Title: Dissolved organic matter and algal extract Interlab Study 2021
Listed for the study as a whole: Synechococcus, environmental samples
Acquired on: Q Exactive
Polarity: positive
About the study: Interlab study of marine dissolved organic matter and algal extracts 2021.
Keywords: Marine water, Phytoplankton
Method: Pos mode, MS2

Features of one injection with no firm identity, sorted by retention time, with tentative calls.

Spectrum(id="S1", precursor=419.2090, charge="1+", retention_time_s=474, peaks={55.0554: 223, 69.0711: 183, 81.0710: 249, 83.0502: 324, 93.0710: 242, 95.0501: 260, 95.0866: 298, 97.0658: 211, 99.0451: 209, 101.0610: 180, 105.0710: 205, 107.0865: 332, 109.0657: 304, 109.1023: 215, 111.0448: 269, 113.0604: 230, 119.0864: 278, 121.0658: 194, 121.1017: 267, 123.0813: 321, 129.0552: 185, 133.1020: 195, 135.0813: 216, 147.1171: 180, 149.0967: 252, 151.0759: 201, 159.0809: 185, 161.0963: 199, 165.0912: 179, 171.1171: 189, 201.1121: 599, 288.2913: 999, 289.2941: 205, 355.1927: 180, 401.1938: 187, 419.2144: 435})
Ion C23H31O7+, likely [M+H]+ of C23H30O7; structure open.
Assigned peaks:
  355.1927: C22H27O4+ loss of CH2O2 + H2O
  201.1121: C10H17O4+
  171.1171: C13H15+
  165.0912: C10H13O2+
  161.0963: C11H13O+
  159.0809: C11H11O+
  151.0759: C9H11O2+
  149.0967: C10H13O+
  147.1171: C11H15+
  129.0552: C6H9O3+
  121.0658: C8H9O+
  119.0864: C9H11+
  113.0604: C6H9O2+
  111.0448: C6H7O2+
  109.1023: C8H13+
  109.0657: C7H9O+
  107.0865: C8H11+
  105.0710: C8H9+
  101.0610: C5H9O2+
  99.0451: C5H7O2+
  97.0658: C6H9O+
  95.0866: C7H11+
  95.0501: C6H7O+
  93.0710: C7H9+
  83.0502: C5H7O+
  81.0710: C6H9+
  69.0711: C5H9+
  55.0554: C4H7+

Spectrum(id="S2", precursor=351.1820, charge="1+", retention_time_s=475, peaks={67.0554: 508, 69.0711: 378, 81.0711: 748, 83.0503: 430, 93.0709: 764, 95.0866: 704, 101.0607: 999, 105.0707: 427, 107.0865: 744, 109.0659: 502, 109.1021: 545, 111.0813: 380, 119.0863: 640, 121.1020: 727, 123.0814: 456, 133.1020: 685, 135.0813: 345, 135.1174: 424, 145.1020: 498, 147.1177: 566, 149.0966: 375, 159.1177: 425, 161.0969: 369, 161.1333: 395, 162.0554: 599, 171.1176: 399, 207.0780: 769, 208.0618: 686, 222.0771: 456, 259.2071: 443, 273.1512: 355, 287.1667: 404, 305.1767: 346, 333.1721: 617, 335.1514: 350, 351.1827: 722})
Tentative composition C19H27O6+.
Assigned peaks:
  351.1827: precursor
  335.1514: C18H23O6+ loss of CH4
  333.1721: C19H25O5+ loss of H2O
  305.1767: C18H25O4+ loss of CH2O2
  287.1667: C18H23O3+ loss of CH2O2 + H2O
  273.1512: C17H21O3+ loss of C2H6O3
  171.1176: C13H15+ loss of C6H12O6
  161.1333: C12H17+ loss of C7H10O6
  161.0969: C11H13O+ loss of C8H14O5
  159.1177: C12H15+ loss of C7H12O6
  149.0966: C10H13O+
  147.1177: C11H15+
  145.1020: C11H13+
  135.1174: C10H15+
  119.0863: C9H11+
  111.0813: C7H11O+
  109.1021: C8H13+
  109.0659: C7H9O+
  107.0865: C8H11+
  105.0707: C8H9+
  101.0607: C5H9O2+
  95.0866: C7H11+
  93.0709: C7H9+
  83.0503: C5H7O+
  81.0711: C6H9+
  69.0711: C5H9+
  67.0554: C5H7+

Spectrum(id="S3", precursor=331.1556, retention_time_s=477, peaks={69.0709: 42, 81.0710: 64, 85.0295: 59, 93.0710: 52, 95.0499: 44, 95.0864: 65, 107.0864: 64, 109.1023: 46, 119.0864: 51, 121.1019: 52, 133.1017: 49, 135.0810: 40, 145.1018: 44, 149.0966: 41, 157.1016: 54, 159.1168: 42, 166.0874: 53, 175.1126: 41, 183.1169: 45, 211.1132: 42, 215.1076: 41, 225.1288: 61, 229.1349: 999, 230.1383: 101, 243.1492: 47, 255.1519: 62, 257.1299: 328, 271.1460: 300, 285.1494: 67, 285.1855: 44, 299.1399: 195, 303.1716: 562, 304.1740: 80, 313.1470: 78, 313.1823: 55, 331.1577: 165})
Composition C19H23O5+; not identified further. This scan alone may not settle the call. Much of the strong signal is not assigned to this ion.

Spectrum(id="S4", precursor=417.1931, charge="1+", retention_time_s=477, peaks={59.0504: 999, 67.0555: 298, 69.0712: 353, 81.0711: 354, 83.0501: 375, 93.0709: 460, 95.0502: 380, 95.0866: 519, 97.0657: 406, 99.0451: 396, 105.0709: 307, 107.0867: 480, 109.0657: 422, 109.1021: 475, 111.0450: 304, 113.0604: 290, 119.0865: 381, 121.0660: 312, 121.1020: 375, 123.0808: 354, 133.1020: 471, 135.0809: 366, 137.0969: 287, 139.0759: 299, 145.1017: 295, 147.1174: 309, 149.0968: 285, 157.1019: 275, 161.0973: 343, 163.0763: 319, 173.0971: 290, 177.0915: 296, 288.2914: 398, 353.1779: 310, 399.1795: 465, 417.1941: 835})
Ion C23H29O7+, likely [M+H]+ of C23H28O7; structure open.
Assigned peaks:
  417.1941: precursor
  353.1779: C22H25O4+ loss of CH2O2 + H2O
  177.0915: C11H13O2+
  173.0971: C12H13O+
  163.0763: C10H11O2+
  161.0973: C11H13O+
  157.1019: C12H13+
  149.0968: C10H13O+
  147.1174: C11H15+
  145.1017: C11H13+
  139.0759: C8H11O2+
  137.0969: C9H13O+
  121.0660: C8H9O+
  119.0865: C9H11+
  113.0604: C6H9O2+
  111.0450: C6H7O2+
  109.1021: C8H13+
  109.0657: C7H9O+
  107.0867: C8H11+
  105.0709: C8H9+
  99.0451: C5H7O2+
  97.0657: C6H9O+
  95.0866: C7H11+
  95.0502: C6H7O+
  93.0709: C7H9+
  83.0501: C5H7O+
  81.0711: C6H9+
  69.0712: C5H9+
  67.0555: C5H7+
  59.0504: C3H7O+

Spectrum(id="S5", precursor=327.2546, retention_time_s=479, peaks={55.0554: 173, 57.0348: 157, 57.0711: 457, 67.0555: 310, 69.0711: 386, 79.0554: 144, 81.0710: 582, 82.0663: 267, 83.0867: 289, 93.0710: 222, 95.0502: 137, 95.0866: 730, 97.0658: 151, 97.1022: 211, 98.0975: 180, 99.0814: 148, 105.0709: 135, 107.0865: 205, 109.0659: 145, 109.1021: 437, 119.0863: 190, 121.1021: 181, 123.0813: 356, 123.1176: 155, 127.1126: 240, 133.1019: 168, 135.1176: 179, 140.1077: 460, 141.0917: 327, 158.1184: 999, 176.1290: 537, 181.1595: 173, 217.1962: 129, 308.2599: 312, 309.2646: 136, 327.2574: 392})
Composition C19H35O4+; not identified further.
Assigned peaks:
  327.2574: precursor
  217.1962: C16H25+ loss of C3H10O4
  181.1595: C12H21O+ loss of C7H14O3
  141.0917: C8H13O2+ loss of C11H22O2
  135.1176: C10H15+ loss of C9H20O4
  127.1126: C8H15O+
  123.1176: C9H15+
  119.0863: C9H11+
  109.1021: C8H13+
  109.0659: C7H9O+
  107.0865: C8H11+
  105.0709: C8H9+
  99.0814: C6H11O+
  97.1022: C7H13+
  97.0658: C6H9O+
  95.0866: C7H11+
  95.0502: C6H7O+
  93.0710: C7H9+
  83.0867: C6H11+
  81.0710: C6H9+
  79.0554: C6H7+
  69.0711: C5H9+
  67.0555: C5H7+
  57.0711: C4H9+
  57.0348: C3H5O+
  55.0554: C4H7+

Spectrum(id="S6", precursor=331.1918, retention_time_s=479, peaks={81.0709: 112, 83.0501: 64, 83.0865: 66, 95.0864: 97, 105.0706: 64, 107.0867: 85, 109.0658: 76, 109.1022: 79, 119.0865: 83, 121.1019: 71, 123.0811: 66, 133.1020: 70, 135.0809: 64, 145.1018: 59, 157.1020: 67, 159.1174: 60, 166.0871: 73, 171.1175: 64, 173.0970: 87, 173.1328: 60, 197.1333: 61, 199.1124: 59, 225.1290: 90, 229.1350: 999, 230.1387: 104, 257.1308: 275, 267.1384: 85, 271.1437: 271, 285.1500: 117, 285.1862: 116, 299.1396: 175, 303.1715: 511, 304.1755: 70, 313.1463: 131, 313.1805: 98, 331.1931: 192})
Tentative composition C20H27O4+.

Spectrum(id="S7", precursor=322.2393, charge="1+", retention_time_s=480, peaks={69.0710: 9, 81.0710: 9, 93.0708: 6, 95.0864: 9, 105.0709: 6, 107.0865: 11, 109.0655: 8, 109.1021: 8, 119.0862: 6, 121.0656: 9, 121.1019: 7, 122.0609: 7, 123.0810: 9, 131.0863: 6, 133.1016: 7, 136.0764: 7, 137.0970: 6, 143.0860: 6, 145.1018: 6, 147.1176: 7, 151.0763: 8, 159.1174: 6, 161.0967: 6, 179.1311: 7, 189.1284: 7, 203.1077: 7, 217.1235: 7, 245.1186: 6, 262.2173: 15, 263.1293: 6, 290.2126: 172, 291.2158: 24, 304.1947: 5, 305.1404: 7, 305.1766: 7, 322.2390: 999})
Ion C19H32NO3+, likely [M+H]+ of C19H31NO3; structure open.
Assigned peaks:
  322.2390: precursor
  290.2126: C18H28NO2+ loss of CH4O
  262.2173: C17H28NO+ loss of C2H4O2
  151.0763: C9H11O2+ loss of C10H21NO
  147.1176: C11H15+ loss of C8H17NO3
  136.0764: C8H10NO+ loss of C11H22O2
  121.0656: C8H9O+
  109.1021: C8H13+
  109.0655: C7H9O+
  107.0865: C8H11+
  95.0864: C7H11+
  81.0710: C6H9+
  69.0710: C5H9+

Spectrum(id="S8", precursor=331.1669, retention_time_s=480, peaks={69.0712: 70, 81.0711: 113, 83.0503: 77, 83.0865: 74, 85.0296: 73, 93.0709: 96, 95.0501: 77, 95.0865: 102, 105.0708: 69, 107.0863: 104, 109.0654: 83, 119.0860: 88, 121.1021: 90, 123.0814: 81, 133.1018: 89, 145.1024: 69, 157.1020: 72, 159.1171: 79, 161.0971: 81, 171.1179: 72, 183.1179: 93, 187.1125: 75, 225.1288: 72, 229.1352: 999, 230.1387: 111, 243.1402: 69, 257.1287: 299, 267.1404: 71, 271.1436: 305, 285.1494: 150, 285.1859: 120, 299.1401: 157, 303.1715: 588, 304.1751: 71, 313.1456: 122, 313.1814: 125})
Ion C18H23N2O4+, likely [M+H]+ of C18H22N2O4; structure open.
Possible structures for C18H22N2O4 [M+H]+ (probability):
  22% CCC1=C(C)C(=O)NC1=Cc1[nH]c(C=O)c(CCC(=O)OC)c1C
  11% CCC1=C(C)C(=Cc2[nH]c(C=O)c(CCC(=O)OC)c2C)NC1=O
  67% none of these
Assigned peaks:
  303.1715: C17H23N2O3+ loss of CO
  299.1401: C17H19N2O3+ loss of CH4O
  257.1287: C15H17N2O2+ loss of C3H6O2
  243.1402: C16H19O2+ loss of C2H4N2O2
  229.1352: C14H17N2O+ loss of C4H6O3
  225.1288: C16H17O+ loss of C2H6N2O3
  187.1125: C13H15O+ loss of C5H8N2O3
  183.1179: C14H15+ loss of C4H8N2O4
  171.1179: C13H15+ loss of C5H8N2O4
  161.0971: C11H13O+ loss of C7H10N2O3
  159.1171: C12H15+ loss of C6H8N2O4
  157.1020: C12H13+ loss of C6H10N2O4
  145.1024: C11H13+ loss of C7H10N2O4
  119.0860: C9H11+
  109.0654: C7H9O+
  107.0863: C8H11+
  105.0708: C8H9+
  95.0865: C7H11+
  95.0501: C6H7O+
  93.0709: C7H9+
  85.0296: C4H5O2+
  83.0865: C6H11+
  83.0503: C5H7O+
  81.0711: C6H9+
  69.0712: C5H9+

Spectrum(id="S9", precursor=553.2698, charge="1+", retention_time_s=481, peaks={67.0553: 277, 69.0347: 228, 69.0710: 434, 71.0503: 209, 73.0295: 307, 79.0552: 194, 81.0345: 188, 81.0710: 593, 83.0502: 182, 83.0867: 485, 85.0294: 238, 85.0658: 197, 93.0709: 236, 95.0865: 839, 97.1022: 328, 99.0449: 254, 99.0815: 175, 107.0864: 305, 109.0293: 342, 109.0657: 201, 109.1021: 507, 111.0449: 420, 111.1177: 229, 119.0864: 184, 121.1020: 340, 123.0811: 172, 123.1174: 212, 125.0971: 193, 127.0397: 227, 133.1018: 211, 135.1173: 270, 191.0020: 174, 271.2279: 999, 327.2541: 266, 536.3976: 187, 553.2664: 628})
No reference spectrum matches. Tentative formulas, best first: C28H41O11+, score 0.11. Fragments with one fitting formula: 135.1173 C10H15+, 125.0971 C8H13O+, 123.1174 C9H15+, 119.0864 C9H11+, 111.1177 C8H15+, 111.0449 C6H7O2+, 109.1021 C8H13+, 109.0657 C7H9O+, 109.0293 C6H5O2+, 107.0864 C8H11+, 99.0815 C6H11O+, 99.0449 C5H7O2+, 97.1022 C7H13+, 95.0865 C7H11+, 93.0709 C7H9+, 85.0658 C5H9O+, 85.0294 C4H5O2+, 83.0867 C6H11+, 83.0502 C5H7O+, 81.0710 C6H9+, 81.0345 C5H5O+, 79.0552 C6H7+, 73.0295 C3H5O2+, 71.0503 C4H7O+, 69.0710 C5H9+, 69.0347 C4H5O+, 67.0553 C5H7+.

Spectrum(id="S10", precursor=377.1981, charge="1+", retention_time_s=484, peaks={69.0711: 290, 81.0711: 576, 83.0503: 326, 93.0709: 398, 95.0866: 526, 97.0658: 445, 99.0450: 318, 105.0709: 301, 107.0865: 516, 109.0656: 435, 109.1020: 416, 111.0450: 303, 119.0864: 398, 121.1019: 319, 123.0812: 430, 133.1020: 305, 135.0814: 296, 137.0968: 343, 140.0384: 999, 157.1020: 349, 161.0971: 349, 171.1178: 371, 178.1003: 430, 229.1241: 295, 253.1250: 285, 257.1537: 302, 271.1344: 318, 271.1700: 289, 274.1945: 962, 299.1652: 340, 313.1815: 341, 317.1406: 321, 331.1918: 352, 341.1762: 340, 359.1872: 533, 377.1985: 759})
Ion C21H29O6+, likely [M+H]+ of C21H28O6; structure open.
Assigned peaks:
  377.1985: precursor
  359.1872: C21H27O5+ loss of H2O
  341.1762: C21H25O4+ loss of 2 H2O
  331.1918: C20H27O4+ loss of CH2O2
  317.1406: C18H21O5+ loss of C3H8O
  313.1815: C20H25O3+ loss of CH2O2 + H2O
  299.1652: C19H23O3+ loss of C2H6O3
  274.1945: C18H26O2+•
  271.1700: C18H23O2+ loss of C3H6O4
  271.1344: C17H19O3+ loss of C4H10O3
  257.1537: C17H21O2+ loss of C4H8O4
  229.1241: C15H17O2+ loss of C6H12O4
  178.1003: C11H14O2+•
  171.1178: C13H15+
  161.0971: C11H13O+
  157.1020: C12H13+
  137.0968: C9H13O+
  119.0864: C9H11+
  111.0450: C6H7O2+
  109.1020: C8H13+
  109.0656: C7H9O+
  107.0865: C8H11+
  105.0709: C8H9+
  99.0450: C5H7O2+
  97.0658: C6H9O+
  95.0866: C7H11+
  93.0709: C7H9+
  83.0503: C5H7O+
  81.0711: C6H9+
  69.0711: C5H9+

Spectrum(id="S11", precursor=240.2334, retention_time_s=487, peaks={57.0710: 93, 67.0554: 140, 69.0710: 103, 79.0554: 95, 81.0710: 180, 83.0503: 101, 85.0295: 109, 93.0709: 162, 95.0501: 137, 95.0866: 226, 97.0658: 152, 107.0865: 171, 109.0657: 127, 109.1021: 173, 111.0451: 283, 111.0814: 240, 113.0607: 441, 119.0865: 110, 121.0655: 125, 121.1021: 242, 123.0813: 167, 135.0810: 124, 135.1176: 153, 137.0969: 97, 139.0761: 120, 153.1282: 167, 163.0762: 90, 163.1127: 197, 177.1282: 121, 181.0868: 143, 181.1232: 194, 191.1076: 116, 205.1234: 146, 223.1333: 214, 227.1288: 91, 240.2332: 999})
Tentative composition C15H30NO+. This spectrum alone may not be enough to confirm it.

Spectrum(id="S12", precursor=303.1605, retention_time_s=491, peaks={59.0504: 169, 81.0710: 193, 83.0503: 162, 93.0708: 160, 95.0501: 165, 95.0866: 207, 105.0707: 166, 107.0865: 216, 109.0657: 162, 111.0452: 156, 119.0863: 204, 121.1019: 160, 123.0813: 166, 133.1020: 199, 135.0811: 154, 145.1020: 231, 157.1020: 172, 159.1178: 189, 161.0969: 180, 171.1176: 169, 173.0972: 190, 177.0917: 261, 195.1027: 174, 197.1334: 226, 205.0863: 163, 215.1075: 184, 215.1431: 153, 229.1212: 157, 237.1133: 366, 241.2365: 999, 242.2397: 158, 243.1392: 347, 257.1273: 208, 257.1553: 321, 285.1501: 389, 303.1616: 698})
Composition C18H23O4+; not identified further.
Assigned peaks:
  303.1616: precursor
  285.1501: C18H21O3+ loss of H2O
  257.1553: C17H21O2+ loss of CH2O2
  243.1392: C16H19O2+ loss of C2H4O2
  237.1133: C13H17O4+ loss of C5H6
  215.1431: C15H19O+ loss of C3H4O3
  215.1075: C14H15O2+ loss of C4H8O2
  205.0863: C12H13O3+ loss of C6H10O
  197.1334: C15H17+ loss of C3H6O4
  195.1027: C11H15O3+ loss of C7H8O
  177.0917: C11H13O2+ loss of C7H10O2
  173.0972: C12H13O+ loss of C6H10O3
  171.1176: C13H15+ loss of C5H8O4
  161.0969: C11H13O+ loss of C7H10O3
  159.1178: C12H15+ loss of C6H8O4
  157.1020: C12H13+ loss of C6H10O4
  145.1020: C11H13+ loss of C7H10O4
  119.0863: C9H11+ loss of C9H12O4
  111.0452: C6H7O2+ loss of C12H16O2
  109.0657: C7H9O+ loss of C11H14O3
  107.0865: C8H11+ loss of C10H12O4
  105.0707: C8H9+ loss of C10H14O4
  95.0866: C7H11+
  95.0501: C6H7O+
  93.0708: C7H9+
  83.0503: C5H7O+
  81.0710: C6H9+
  59.0504: C3H7O+

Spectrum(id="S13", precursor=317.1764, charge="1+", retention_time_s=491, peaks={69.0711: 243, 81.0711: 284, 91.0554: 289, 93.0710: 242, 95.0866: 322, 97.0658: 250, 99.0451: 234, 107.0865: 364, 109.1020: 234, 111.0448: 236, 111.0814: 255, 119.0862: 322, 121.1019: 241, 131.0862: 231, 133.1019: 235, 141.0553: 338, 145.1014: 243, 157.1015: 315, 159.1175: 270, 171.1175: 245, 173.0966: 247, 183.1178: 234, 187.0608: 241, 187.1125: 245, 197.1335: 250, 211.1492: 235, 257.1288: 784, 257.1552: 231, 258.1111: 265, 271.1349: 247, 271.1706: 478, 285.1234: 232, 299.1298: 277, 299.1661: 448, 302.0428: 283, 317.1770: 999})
Composition C19H25O4+; not identified further.
Assigned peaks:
  317.1770: precursor
  299.1661: C19H23O3+ loss of H2O
  271.1706: C18H23O2+ loss of CH2O2
  271.1349: C17H19O3+ loss of C2H6O
  257.1552: C17H21O2+ loss of C2H4O2
  211.1492: C16H19+ loss of C3H6O4
  197.1335: C15H17+ loss of C4H8O4
  187.1125: C13H15O+ loss of C6H10O3
  183.1178: C14H15+ loss of C5H10O4
  173.0966: C12H13O+ loss of C7H12O3
  171.1175: C13H15+ loss of C6H10O4
  159.1175: C12H15+ loss of C7H10O4
  157.1015: C12H13+ loss of C7H12O4
  145.1014: C11H13+ loss of C8H12O4
  141.0553: C7H9O3+ loss of C12H16O
  131.0862: C10H11+ loss of C9H14O4
  119.0862: C9H11+ loss of C10H14O4
  111.0814: C7H11O+
  111.0448: C6H7O2+
  109.1020: C8H13+
  107.0865: C8H11+
  99.0451: C5H7O2+
  97.0658: C6H9O+
  95.0866: C7H11+
  93.0710: C7H9+
  91.0554: C7H7+
  81.0711: C6H9+
  69.0711: C5H9+

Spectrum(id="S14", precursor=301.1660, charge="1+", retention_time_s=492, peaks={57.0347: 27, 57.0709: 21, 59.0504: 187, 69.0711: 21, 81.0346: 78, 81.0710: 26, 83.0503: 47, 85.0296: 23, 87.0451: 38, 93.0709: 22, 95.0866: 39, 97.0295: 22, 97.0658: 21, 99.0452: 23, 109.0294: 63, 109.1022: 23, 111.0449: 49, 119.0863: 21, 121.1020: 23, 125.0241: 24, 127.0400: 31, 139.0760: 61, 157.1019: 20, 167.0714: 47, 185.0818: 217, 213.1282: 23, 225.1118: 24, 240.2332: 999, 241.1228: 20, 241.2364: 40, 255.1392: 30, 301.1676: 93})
Tentative composition C15H25O6+. Much of the strong signal is not assigned to this ion.

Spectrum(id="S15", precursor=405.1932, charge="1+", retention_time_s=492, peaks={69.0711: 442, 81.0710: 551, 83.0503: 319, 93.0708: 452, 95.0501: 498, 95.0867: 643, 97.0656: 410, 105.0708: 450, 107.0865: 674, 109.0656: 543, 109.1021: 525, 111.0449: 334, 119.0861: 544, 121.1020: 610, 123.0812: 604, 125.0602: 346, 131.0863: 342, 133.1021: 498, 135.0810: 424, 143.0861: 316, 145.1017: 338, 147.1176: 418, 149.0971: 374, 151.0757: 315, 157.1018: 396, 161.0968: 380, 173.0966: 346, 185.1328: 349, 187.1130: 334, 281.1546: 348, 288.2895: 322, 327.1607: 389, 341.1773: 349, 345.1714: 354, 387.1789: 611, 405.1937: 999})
Ion C22H29O7+, likely [M+H]+ of C22H28O7; structure open.
Assigned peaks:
  405.1937: precursor
  345.1714: C20H25O5+ loss of C2H4O2
  341.1773: C21H25O4+ loss of CH2O2 + H2O
  327.1607: C20H23O4+ loss of C2H6O3
  281.1546: C19H21O2+ loss of C3H8O5
  187.1130: C13H15O+
  185.1328: C14H17+
  173.0966: C12H13O+
  161.0968: C11H13O+
  157.1018: C12H13+
  151.0757: C9H11O2+
  149.0971: C10H13O+
  147.1176: C11H15+
  145.1017: C11H13+
  143.0861: C11H11+
  131.0863: C10H11+
  125.0602: C7H9O2+
  119.0861: C9H11+
  111.0449: C6H7O2+
  109.1021: C8H13+
  109.0656: C7H9O+
  107.0865: C8H11+
  105.0708: C8H9+
  97.0656: C6H9O+
  95.0867: C7H11+
  95.0501: C6H7O+
  93.0708: C7H9+
  83.0503: C5H7O+
  81.0710: C6H9+
  69.0711: C5H9+

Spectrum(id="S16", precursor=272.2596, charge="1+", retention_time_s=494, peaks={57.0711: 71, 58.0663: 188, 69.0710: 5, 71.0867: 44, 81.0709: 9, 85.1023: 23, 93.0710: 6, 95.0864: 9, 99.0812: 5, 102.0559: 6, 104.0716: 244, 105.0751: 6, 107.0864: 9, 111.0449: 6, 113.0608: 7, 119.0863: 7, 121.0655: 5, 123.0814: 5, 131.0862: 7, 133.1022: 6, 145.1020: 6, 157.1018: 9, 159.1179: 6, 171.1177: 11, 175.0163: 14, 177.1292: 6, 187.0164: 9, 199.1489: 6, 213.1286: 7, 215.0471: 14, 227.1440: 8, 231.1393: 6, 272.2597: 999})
Likely 2-(Dodecyldimethylammonio)acetate, CCCCCCCCCCCC[N+](C)(C)CC(=O)[O-] or a close isomer (C16H33NO2, [M+H]+). Class: Carboxylic acids and derivatives.
Possible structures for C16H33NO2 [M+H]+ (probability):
  81% 2-(Dodecyldimethylammonio)acetate, CCCCCCCCCCCC[N+](C)(C)CC(=O)[O-]
  19% none of these
Assigned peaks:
  272.2597: precursor
  104.0716: C4H10NO2+ loss of C12H24
  85.1023: C6H13+ loss of C10H21NO2
  71.0867: C5H11+
  58.0663: C3H8N+
  57.0711: C4H9+
